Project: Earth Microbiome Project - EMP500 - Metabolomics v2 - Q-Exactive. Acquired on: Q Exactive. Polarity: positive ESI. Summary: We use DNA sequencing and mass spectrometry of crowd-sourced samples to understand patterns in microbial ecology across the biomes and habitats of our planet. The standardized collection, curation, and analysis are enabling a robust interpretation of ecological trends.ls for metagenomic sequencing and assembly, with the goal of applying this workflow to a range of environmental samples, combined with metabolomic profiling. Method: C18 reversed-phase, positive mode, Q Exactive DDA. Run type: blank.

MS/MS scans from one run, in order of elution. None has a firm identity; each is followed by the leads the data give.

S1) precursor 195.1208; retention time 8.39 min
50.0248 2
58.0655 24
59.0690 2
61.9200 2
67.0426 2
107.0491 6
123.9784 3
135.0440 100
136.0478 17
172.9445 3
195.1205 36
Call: Tentatively (4-carboxyphenyl)methyl-trimethylazanium, C[N+](C)(C)Cc1ccc(C(=O)O)cc1 (C11H16NO2, [M]+). What was isolated is the M+1 isotope of that ion.

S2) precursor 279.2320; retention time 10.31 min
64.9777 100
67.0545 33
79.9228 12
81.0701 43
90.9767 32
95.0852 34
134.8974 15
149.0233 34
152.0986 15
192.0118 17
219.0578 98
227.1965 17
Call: Best ion formula, uncertain: C18H31O2+. This spectrum alone may not be enough to confirm it.

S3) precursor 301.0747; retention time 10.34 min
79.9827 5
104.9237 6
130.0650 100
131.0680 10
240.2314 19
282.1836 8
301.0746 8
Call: Best ion formula, uncertain: C18H15NaOP+. This ion alone may not settle the call. Much of the strong signal is not assigned to this ion.
